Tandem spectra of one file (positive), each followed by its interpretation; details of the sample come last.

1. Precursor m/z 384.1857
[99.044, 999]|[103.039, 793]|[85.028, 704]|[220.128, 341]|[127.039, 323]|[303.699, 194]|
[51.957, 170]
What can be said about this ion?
Ion C15H30NO10+, likely [M+NH4]+ of C15H26O10; structure open. Class: Saccharolipids. A better scan would help confirm this.
Peak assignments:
85.028 C4H5O2+
99.044 C5H7O2+
103.039 C4H7O3+
127.039 C6H7O3+
Possible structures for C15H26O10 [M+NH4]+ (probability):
CC(C)OC1OC(COC(=O)CC(C)(O)CC(=O)O)C(O)C(O)C1O: 20%
CC(C)OC1OC(CO)C(OC(=O)CC(C)(O)CC(=O)O)C(O)C1O: 11%
something else: 69%

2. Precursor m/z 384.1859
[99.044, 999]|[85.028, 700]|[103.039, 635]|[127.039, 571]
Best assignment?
Ion C15H30NO10+, likely [M+NH4]+ of C15H26O10; structure open. Class: Saccharolipids. A better scan would help confirm this.
Peak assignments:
85.028 C4H5O2+
99.044 C5H7O2+
103.039 C4H7O3+
127.039 C6H7O3+
Possible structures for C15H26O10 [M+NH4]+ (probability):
CC(C)OC1OC(COC(=O)CC(C)(O)CC(=O)O)C(O)C(O)C1O: 20%
CC(C)OC1OC(CO)C(OC(=O)CC(C)(O)CC(=O)O)C(O)C1O: 11%
something else: 69%

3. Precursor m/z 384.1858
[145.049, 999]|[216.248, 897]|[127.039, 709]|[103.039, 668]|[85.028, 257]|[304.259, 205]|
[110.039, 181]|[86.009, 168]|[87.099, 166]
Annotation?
Ion C15H30NO10+, likely [M+NH4]+ of C15H26O10; structure open. A better scan would help confirm this.
Peak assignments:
85.028 C4H5O2+
103.039 C4H7O3+
127.039 C6H7O3+
145.049 C6H9O4+
Possible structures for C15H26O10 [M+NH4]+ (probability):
CC(C)OC1OC(COC(=O)CC(C)(O)CC(=O)O)C(O)C(O)C1O: 11%
CC(C)OC1OC(CO)C(OC(=O)CC(C)(O)CC(=O)O)C(O)C1O: 3%
something else: 86%
